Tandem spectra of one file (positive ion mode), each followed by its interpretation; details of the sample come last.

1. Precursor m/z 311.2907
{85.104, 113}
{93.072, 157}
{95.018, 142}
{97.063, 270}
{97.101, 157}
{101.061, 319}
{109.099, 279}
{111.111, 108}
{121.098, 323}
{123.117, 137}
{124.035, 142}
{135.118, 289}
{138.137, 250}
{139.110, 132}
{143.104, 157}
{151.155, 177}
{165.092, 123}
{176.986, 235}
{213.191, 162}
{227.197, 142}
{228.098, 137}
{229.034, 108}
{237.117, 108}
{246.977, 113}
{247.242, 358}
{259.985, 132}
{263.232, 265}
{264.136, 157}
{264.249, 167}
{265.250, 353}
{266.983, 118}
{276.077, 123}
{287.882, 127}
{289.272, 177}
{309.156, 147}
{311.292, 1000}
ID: Ion formula probably C20H39O2+. A better scan would help confirm this. Some main peaks are unassigned, so the spectrum may be mixed. tR 4.6 min.

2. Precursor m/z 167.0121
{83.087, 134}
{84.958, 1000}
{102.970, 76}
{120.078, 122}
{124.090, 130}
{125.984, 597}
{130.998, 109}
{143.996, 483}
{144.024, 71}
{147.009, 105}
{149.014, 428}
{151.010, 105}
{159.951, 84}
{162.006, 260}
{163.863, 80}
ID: Reads as inorganic or metal-containing ion. Estimated probability 0.80. tR 4.8 min.

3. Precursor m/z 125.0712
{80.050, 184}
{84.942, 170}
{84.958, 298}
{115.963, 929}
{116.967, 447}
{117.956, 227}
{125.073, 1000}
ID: C6H9N2O+; most likely C6H8N2O as [M+H]+. No structure assigned. tR 9.8 min.

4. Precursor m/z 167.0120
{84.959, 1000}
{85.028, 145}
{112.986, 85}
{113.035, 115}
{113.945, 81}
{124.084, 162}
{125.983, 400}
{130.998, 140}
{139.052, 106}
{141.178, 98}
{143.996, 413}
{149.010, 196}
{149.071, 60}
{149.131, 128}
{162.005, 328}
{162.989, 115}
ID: Reads as inorganic or metal-containing ion. Estimated probability 0.80. tR 6.1 min.

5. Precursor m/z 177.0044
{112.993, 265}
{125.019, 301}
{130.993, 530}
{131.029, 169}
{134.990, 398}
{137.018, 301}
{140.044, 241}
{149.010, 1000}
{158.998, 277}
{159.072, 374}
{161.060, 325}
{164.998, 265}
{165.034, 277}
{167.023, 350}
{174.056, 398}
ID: Neutral losses: CO to 149.010. tR 3.8 min.

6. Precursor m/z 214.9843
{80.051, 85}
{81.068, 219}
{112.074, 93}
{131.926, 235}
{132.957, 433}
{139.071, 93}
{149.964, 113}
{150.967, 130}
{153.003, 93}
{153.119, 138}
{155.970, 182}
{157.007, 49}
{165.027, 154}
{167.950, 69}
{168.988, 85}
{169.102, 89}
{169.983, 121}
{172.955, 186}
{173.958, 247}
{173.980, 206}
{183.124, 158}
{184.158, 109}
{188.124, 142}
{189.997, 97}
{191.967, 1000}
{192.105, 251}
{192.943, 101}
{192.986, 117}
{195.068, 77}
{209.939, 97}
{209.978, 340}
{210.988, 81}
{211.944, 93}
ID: Neutral losses: CH2O2 + H2O to 150.967. tR 2.4 min.

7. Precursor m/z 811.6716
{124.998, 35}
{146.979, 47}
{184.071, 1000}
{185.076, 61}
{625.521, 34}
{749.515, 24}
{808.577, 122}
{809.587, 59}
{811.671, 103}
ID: The ion is C47H92N2O6P+. Some main peaks are unassigned, so the spectrum may be mixed. tR 11.8 min.

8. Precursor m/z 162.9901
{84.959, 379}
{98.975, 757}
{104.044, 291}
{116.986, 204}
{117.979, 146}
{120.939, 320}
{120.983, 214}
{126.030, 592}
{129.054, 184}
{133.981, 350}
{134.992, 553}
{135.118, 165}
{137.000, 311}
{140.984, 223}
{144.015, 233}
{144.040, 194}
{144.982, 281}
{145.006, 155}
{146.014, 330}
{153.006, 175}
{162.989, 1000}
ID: Reads as inorganic or metal-containing ion. A better scan would help confirm this. Estimated probability 0.77. tR 1.1 min.

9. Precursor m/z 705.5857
{124.997, 50} "C4HN2O3+"
{184.071, 1000} "C5H15NO4P+"
{185.077, 44}
{551.328, 22}
{663.450, 23}
{703.582, 115}
{705.585, 161} "C39H82N2O6P+ (precursor)"
ID: The ion is C39H82N2O6P+. Class: Sphingolipids. A better scan would help confirm this. Estimated probability 0.95. tR 10.5 min.

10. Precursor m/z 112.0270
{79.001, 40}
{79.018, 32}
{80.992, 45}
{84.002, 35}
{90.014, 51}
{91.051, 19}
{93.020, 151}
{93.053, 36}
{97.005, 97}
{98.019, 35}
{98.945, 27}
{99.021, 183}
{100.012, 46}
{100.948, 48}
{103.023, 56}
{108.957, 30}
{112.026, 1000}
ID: No confident match or formula. tR 4.0 min.

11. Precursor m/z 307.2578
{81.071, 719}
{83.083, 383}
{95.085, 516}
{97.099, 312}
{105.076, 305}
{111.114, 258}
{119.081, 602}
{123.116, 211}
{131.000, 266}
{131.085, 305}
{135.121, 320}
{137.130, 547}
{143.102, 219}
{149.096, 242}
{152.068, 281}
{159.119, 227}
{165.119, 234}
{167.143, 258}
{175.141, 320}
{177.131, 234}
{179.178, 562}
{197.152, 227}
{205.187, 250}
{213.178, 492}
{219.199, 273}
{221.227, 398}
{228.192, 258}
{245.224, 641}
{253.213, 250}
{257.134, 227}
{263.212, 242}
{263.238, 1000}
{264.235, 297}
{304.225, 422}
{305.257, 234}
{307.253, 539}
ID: Small ions: 81.071 C6H9+. tR 0.6 min.

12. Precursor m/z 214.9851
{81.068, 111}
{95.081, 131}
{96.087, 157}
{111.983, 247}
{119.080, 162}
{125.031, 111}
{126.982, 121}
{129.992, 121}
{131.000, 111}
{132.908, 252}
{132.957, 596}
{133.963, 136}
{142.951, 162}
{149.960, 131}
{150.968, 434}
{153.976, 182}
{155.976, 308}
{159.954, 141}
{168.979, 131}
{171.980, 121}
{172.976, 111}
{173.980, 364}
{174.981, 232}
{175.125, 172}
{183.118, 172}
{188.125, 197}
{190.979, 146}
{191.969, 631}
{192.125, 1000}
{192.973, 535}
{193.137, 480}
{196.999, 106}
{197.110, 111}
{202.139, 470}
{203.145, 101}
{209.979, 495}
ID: Reads as inorganic or metal-containing ion. A better scan would help confirm this. Estimated probability 0.73. tR 1.6 min.

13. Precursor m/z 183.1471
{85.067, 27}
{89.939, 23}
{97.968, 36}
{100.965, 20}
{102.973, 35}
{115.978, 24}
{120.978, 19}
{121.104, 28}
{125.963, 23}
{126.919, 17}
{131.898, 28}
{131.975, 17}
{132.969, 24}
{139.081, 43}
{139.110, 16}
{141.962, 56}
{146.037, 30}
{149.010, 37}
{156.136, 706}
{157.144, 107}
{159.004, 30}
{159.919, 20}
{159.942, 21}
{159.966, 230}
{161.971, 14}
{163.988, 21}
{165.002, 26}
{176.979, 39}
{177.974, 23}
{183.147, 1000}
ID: The ion is C10H19N2O+. A better scan would help confirm this. Some main peaks are unassigned, so the spectrum may be mixed. tR 3.5 min.

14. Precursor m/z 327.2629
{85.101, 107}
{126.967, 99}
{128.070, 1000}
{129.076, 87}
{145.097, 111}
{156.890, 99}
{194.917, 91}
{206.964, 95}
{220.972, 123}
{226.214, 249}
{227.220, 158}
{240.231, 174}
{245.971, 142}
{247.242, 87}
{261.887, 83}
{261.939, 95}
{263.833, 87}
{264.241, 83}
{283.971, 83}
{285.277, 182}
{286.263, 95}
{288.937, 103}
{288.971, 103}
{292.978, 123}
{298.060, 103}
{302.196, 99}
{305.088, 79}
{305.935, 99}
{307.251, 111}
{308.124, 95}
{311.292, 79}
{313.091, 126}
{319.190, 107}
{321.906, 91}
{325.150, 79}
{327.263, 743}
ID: Ranked ion formulas (unconfirmed): C18H35N2O3+ 0.12. Small ions: 85.101 C6H13+. tR 7.4 min.

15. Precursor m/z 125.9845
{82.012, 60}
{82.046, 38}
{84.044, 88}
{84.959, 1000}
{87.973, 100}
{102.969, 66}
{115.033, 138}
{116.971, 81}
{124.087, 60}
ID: Likely calcium adduct ion: CaC3H4NO2+. Estimated probability 0.89. tR 4.8 min.

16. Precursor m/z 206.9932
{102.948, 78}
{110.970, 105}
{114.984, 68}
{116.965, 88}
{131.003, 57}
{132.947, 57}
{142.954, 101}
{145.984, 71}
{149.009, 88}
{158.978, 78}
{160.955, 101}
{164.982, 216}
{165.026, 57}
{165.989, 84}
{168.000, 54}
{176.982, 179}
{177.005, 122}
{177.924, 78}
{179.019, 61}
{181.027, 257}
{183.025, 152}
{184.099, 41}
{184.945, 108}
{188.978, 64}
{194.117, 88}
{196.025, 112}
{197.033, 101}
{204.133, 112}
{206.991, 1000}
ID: Neutral losses: CH2O to 176.982, C2H2O to 164.982. tR 1.2 min.

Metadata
MS platform: maXis
Run type: blank
Study: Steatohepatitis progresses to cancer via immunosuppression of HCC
Keywords: HCC, NAFLD, NASH
MassIVE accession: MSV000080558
